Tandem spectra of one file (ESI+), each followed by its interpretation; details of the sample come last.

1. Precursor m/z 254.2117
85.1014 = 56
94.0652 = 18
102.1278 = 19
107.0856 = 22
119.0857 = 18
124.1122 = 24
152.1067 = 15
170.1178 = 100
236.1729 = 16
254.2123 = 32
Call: Ion formula probably C15H28NO2+. Eluted at 481 s.
Peaks: 254.2123: C15H28NO2+ precursor; 170.1178: C9H16NO2+ (loss of C6H12); 152.1067: C9H14NO+; 124.1122: C8H14N+; 119.0857: C9H11+; 107.0856: C8H11+; 102.1278: C6H16N+; 94.0652: C6H8N+; 85.1014: C6H13+

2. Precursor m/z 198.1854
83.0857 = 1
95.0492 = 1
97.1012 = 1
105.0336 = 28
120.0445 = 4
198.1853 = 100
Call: The ion is C12H24NO+. Eluted at 482 s.

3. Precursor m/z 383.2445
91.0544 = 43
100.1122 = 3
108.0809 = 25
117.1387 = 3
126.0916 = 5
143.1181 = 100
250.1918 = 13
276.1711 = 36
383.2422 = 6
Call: Likely 1-benzyl-3-[6-(benzylcarbamoylamino)hexyl]urea, O=C(NCCCCCCNC(=O)NCc1ccccc1)NCc1ccccc1 (C22H30N4O2, [M+H]+). Class: Benzene and substituted derivatives. Eluted at 484 s.
Peaks: 383.2422: C22H31N4O2+ precursor; 276.1711: C15H22N3O2+; 250.1918: C14H24N3O+; 143.1181: C7H15N2O+; 126.0916: C7H12NO+; 108.0809: C7H10N+; 91.0544: C7H7+ benzyl/tropylium
Chance of each structure for C22H30N4O2 [M+H]+: 1-benzyl-3-[6-(benzylcarbamoylamino)hexyl]urea, O=C(NCCCCCCNC(=O)NCc1ccccc1)NCc1ccccc1 0.74; other 0.26

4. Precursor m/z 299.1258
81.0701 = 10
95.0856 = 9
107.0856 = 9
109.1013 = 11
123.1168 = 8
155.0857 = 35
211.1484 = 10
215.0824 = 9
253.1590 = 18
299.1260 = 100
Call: Ion formula probably C16H20NaO4+. This ion alone may not settle the call. Eluted at 484 s.
Peaks: 299.1260: C16H20NaO4+ precursor; 155.0857: C12H11+; 123.1168: C9H15+; 109.1013: C8H13+; 107.0856: C8H11+; 95.0856: C7H11+; 81.0701: C6H9+

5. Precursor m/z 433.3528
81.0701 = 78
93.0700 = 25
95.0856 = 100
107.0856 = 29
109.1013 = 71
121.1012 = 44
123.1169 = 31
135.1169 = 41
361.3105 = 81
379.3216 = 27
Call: Likely formula C24H48O6 ([M+H]+, ion C24H49O6+). Eluted at 492 s.
Peaks: 379.3216: C24H43O3+ (loss of 3 H2O); 361.3105: C24H41O2+ (loss of H8O4); 135.1169: C10H15+; 123.1169: C9H15+; 121.1012: C9H13+; 109.1013: C8H13+; 107.0856: C8H11+; 95.0856: C7H11+; 93.0700: C7H9+; 81.0701: C6H9+
Chance of each structure for C24H48O6 [M+H]+: CCCCCCCC(O)C(O)CCC(O)C(O)CCCCCCCCCCC(=O)O (in silico) 0.06; Tetrasclerol F, CCCCCCCCCC(O)C(O)CCC(O)C(O)CCCCCCCCC(=O)O 0.04; other 0.90

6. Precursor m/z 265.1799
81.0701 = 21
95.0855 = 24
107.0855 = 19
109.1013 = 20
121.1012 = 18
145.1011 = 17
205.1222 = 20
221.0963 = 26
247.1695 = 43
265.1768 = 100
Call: Losses from the precursor: H2O to 247.1695. Low-mass fragments fit 145.1011 C11H13+, 121.1012 C9H13+, 109.1013 C8H13+, 107.0855 C8H11+, 95.0855 C7H11+, 81.0701 C6H9+. Eluted at 495 s.

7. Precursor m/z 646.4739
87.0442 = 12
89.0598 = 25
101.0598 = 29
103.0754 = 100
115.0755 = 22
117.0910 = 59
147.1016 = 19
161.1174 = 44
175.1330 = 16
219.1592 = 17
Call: Likely formula C31H64O12 ([M+NH4]+, ion C31H68NO12+). Eluted at 497 s.
Peaks: 219.1592: C11H23O4+; 175.1330: C9H19O3+; 161.1174: C8H17O3+; 147.1016: C7H15O3+; 117.0910: C6H13O2+; 115.0755: C6H11O2+; 103.0754: C5H11O2+; 101.0598: C5H9O2+; 89.0598: C4H9O2+; 87.0442: C4H7O2+

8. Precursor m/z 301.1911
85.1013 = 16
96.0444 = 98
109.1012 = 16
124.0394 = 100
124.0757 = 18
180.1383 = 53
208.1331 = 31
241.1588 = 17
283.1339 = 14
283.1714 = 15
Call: Ranked ion formulas (unconfirmed): C18H25N2O2+, score 0.54. If right, neutral C18H24N2O2, [M+H]+. Under C18H25N2O2+: peaks explained: 241.1588 C17H21O+, 208.1331 C12H18NO2+, 180.1383 C11H18NO+, 124.0757 C7H10NO+, 124.0394 C6H6NO2+, 109.1012 C8H13+, 96.0444 C5H6NO+, 85.1013 C6H13+. Eluted at 501 s.

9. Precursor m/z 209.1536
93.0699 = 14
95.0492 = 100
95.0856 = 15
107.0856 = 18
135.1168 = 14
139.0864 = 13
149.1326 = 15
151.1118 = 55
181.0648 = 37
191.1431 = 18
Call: Likely formula C13H20O2 ([M+H]+, ion C13H21O2+). Eluted at 502 s.
Peaks: 191.1431: C13H19O+ (loss of H2O); 151.1118: C10H15O+ (loss of C3H6O); 149.1326: C11H17+ (loss of C2H4O2); 135.1168: C10H15+ (loss of C3H6O2); 107.0856: C8H11+; 95.0856: C7H11+; 95.0492: C6H7O+; 93.0699: C7H9+

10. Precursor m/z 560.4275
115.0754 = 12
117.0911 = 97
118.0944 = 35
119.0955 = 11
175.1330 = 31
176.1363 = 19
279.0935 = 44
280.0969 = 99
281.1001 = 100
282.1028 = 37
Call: Low-mass fragments fit 117.0911 C6H13O2+, 115.0754 C6H11O2+. Eluted at 503 s.

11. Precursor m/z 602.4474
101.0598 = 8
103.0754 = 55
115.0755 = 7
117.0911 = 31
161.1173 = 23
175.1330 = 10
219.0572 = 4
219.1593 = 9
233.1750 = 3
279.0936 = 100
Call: Likely formula C29H60O11 ([M+NH4]+, ion C29H64NO11+). Eluted at 504 s.
Peaks: 219.1593: C11H23O4+; 175.1330: C9H19O3+; 161.1173: C8H17O3+; 117.0911: C6H13O2+; 115.0755: C6H11O2+; 103.0754: C5H11O2+; 101.0598: C5H9O2+

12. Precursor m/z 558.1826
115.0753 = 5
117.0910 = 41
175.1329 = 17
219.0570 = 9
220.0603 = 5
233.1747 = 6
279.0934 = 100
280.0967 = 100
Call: Low-mass fragments fit 117.0910 C6H13O2+, 115.0753 C6H11O2+. Eluted at 506 s.

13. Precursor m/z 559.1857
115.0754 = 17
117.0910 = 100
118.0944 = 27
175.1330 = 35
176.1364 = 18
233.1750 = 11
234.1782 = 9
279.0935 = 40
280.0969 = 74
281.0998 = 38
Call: Possibly a dimer of the ion at 280.0969. Low-mass fragments fit 117.0910 C6H13O2+, 115.0754 C6H11O2+. Ranked ion formulas (unconfirmed): C26H31N4O8S+, score 0.08. Eluted at 507 s.

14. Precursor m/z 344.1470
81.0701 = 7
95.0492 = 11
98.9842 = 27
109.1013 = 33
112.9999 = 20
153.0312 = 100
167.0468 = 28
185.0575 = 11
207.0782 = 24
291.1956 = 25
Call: Ranked ion formulas (unconfirmed): C12H27NO8P+, score 0.52. If right, neutral C12H26NO8P, [M+H]+. Under C12H27NO8P+: main product ions: 207.0782 C8H16O4P+, 185.0575 C5H14O5P+, 167.0468 C5H12O4P+, 153.0312 C4H10O4P+, 112.9999 CH6O4P+, 109.1013 C8H13+, 98.9842 H4O4P+, 95.0492 C6H7O+, 81.0701 C6H9+. Eluted at 509 s.

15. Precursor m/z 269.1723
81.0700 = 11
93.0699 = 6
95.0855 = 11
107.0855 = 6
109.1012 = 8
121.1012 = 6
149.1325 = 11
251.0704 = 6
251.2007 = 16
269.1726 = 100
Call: Likely formula C13H26O4 ([M+Na]+, ion C13H26NaO4+). This ion alone may not settle the call. Eluted at 510 s.
Peaks: 269.1726: C13H26NaO4+ precursor; 149.1325: C11H17+; 121.1012: C9H13+; 109.1012: C8H13+; 107.0855: C8H11+; 95.0855: C7H11+; 93.0699: C7H9+; 81.0700: C6H9+

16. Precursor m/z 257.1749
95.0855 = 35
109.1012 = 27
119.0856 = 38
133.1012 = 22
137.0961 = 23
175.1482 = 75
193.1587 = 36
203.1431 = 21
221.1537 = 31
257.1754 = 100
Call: A weak lead: FA 14:2;O2, C14H24O4, [M+H]+. Eluted at 517 s.
Peaks: 257.1754: C14H25O4+ precursor; 221.1537: C14H21O2+ (loss of 2 H2O); 203.1431: C14H19O+ (loss of 3 H2O); 193.1587: C13H21O+ (loss of CH2O2 + H2O); 175.1482: C13H19+ (loss of CH6O4); 137.0961: C9H13O+; 133.1012: C10H13+; 119.0856: C9H11+; 109.1012: C8H13+; 95.0855: C7H11+

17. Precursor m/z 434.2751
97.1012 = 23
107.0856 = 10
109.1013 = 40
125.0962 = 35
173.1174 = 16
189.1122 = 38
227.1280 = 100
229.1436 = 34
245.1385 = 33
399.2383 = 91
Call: Likely formula C21H36O8 ([M+NH4]+, ion C21H40NO8+). Eluted at 524 s.
Peaks: 399.2383: C21H35O7+ (loss of H2O + NH3); 245.1385: C12H21O5+; 229.1436: C12H21O4+; 227.1280: C12H19O4+; 189.1122: C9H17O4+; 173.1174: C9H17O3+; 125.0962: C8H13O+; 109.1013: C8H13+; 107.0856: C8H11+; 97.1012: C7H13+

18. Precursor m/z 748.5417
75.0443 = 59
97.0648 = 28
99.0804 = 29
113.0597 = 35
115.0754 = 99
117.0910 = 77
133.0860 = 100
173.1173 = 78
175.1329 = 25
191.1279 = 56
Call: Likely formula C36H74O14 ([M+NH4]+, ion C36H78NO14+). Eluted at 524 s.
Peaks: 191.1279: C9H19O4+; 175.1329: C9H19O3+; 173.1173: C9H17O3+; 133.0860: C6H13O3+; 117.0910: C6H13O2+; 115.0754: C6H11O2+; 113.0597: C6H9O2+; 99.0804: C6H11O+; 97.0648: C6H9O+; 75.0443: C3H7O2+

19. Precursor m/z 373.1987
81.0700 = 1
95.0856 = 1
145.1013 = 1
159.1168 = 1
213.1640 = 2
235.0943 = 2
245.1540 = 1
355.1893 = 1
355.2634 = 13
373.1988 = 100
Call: Likely formula C20H30O5 ([M+Na]+, ion C20H30NaO5+). Eluted at 525 s.

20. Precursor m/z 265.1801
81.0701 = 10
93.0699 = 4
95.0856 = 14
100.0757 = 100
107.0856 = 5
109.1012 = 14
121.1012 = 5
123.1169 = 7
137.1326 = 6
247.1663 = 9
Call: The ion is C16H25O3+. Some main peaks are unassigned, so the spectrum may be mixed. Eluted at 529 s.

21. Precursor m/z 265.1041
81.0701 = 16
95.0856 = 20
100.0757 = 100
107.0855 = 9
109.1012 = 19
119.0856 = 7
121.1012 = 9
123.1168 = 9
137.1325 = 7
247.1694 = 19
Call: The ion is C12H18NaO5+. This ion alone may not settle the call. Some main peaks are unassigned, so the spectrum may be mixed. Eluted at 530 s.

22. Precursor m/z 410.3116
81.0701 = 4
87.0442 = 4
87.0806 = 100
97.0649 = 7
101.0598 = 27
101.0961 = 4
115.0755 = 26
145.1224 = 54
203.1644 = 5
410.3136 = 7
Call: Likely formula C20H40O7 ([M+NH4]+, ion C20H44NO7+). Eluted at 532 s.
Peaks: 410.3136: C20H44NO7+ precursor; 203.1644: C11H23O3+; 145.1224: C8H17O2+; 115.0755: C6H11O2+; 101.0961: C6H13O+; 101.0598: C5H9O2+; 97.0649: C6H9O+; 87.0806: C5H11O+

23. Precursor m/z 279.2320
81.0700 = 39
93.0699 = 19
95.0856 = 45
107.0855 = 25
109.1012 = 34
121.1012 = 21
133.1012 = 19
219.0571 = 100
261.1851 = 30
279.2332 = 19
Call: The ion is C18H31O2+. Eluted at 534 s.
Peaks: 279.2332: C18H31O2+ precursor; 133.1012: C10H13+; 121.1012: C9H13+; 109.1012: C8H13+; 107.0855: C8H11+; 95.0856: C7H11+; 93.0699: C7H9+; 81.0700: C6H9+

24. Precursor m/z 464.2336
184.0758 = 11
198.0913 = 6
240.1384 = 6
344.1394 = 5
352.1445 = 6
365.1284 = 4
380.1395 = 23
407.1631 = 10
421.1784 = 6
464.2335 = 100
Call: Ranked ion formulas (unconfirmed): C30H30N3O2+, score 0.79. If right, neutral C30H29N3O2, [M+H]+. Under C30H30N3O2+: assigned ions: 380.1395 C24H18N3O2+, 365.1284 C24H17N2O2+, 352.1445 C23H18N3O+, 344.1394 C21H18N3O2+, 240.1384 C16H18NO+, 198.0913 C13H12NO+, 184.0758 C12H10NO+. Eluted at 537 s.

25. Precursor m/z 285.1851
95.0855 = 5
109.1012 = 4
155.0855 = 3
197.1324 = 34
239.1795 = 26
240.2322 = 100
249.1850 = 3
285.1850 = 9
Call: Ion formula probably C19H25O2+. Eluted at 539 s.

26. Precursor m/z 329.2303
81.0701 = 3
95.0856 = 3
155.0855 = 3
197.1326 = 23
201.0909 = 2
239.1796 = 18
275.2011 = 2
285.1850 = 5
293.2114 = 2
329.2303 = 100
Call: The ion is C16H34NaO5+. This ion alone may not settle the call. Eluted at 541 s.

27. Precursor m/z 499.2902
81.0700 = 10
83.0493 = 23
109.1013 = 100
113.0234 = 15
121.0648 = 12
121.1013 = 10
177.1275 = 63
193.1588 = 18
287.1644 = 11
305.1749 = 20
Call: Likely formula C26H42O9 ([M+H]+, ion C26H43O9+). Eluted at 542 s.
Peaks: 305.1749: C18H25O4+; 193.1588: C13H21O+; 177.1275: C12H17O+; 121.1013: C9H13+; 121.0648: C8H9O+; 113.0234: C5H5O3+; 109.1013: C8H13+; 83.0493: C5H7O+; 81.0700: C6H9+
Chance of each structure for C26H42O9 [M+H]+: Pseudomonic acid D, CC(=CC(=O)OCCCCC=CCCC(=O)O)CC1OCC(CC2OC2C(C)C(C)O)C(O)C1O 0.47; other 0.53

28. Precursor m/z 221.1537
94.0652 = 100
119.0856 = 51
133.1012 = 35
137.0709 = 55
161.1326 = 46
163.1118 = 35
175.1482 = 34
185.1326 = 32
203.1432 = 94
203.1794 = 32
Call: The ion is C14H21O2+. Eluted at 545 s.
Peaks: 203.1432: C14H19O+ (loss of H2O); 185.1326: C14H17+ (loss of 2 H2O); 175.1482: C13H19+ (loss of CH2O2); 163.1118: C11H15O+ (loss of C3H6O); 161.1326: C12H17+ (loss of C2H4O2); 133.1012: C10H13+ (loss of C4H8O2); 119.0856: C9H11+

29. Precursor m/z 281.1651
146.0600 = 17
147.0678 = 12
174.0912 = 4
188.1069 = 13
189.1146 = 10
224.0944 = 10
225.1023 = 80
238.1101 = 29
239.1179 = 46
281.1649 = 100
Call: Ion formula probably C18H21N2O+. Eluted at 549 s.
Peaks: 281.1649: C18H21N2O+ precursor; 239.1179: C15H15N2O+ (loss of C3H6); 238.1101: C15H14N2O+•; 225.1023: C14H13N2O+ (loss of C4H8); 224.0944: C14H12N2O+•; 189.1146: C12H15NO+•; 188.1069: C12H14NO+ (loss of C6H7N); 174.0912: C11H12NO+; 147.0678: C9H9NO+•; 146.0600: C9H8NO+

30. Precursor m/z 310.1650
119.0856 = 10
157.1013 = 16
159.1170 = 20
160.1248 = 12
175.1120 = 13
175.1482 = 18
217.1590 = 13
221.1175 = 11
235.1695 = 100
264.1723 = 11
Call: Ion formula probably C16H24NO5+. Eluted at 550 s.
Peaks: 235.1695: C15H23O2+ (loss of CHNO3); 221.1175: C13H17O3+ (loss of C3H7NO2); 217.1590: C15H21O+ (loss of CH3NO4); 175.1482: C13H19+; 175.1120: C12H15O+; 160.1248: C12H16+•; 159.1170: C12H15+; 157.1013: C12H13+; 119.0856: C9H11+

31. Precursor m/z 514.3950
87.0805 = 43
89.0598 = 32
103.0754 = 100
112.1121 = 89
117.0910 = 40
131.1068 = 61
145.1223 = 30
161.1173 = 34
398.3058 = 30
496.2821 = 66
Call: The ion is C25H56NO9+. This scan alone may not settle the call. Eluted at 556 s.
Peaks: 161.1173: C8H17O3+; 145.1223: C8H17O2+; 131.1068: C7H15O2+; 117.0910: C6H13O2+; 103.0754: C5H11O2+; 89.0598: C4H9O2+; 87.0805: C5H11O+

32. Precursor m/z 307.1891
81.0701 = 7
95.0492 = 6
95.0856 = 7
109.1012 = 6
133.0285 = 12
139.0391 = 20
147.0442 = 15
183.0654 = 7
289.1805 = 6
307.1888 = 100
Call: Low-mass fragments fit 139.0391 C7H7O3+, 109.1012 C8H13+, 95.0856 C7H11+, 95.0492 C6H7O+, 81.0701 C6H9+. Eluted at 558 s.

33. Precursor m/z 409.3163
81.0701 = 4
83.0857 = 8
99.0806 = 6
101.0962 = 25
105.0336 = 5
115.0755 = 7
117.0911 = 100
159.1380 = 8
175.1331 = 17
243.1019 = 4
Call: Likely formula C21H44O7 ([M+H]+, ion C21H45O7+). Eluted at 560 s.
Peaks: 175.1331: C9H19O3+; 159.1380: C9H19O2+; 117.0911: C6H13O2+; 115.0755: C6H11O2+; 105.0336: C7H5O+; 101.0962: C6H13O+; 99.0806: C6H11O+; 83.0857: C6H11+; 81.0701: C6H9+

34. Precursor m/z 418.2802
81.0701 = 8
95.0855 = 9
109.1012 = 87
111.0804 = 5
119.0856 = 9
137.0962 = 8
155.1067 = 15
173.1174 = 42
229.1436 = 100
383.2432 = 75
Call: Ion formula probably C21H40NO7+. Eluted at 565 s.
Peaks: 383.2432: C21H35O6+ (loss of H2O + NH3); 229.1436: C12H21O4+; 173.1174: C9H17O3+; 155.1067: C9H15O2+; 137.0962: C9H13O+; 119.0856: C9H11+; 111.0804: C7H11O+; 109.1012: C8H13+; 95.0855: C7H11+; 81.0701: C6H9+

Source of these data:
Source given for the study: environmental samples
Instrument: Q Exactive
Material: aerosol filter extract
Title: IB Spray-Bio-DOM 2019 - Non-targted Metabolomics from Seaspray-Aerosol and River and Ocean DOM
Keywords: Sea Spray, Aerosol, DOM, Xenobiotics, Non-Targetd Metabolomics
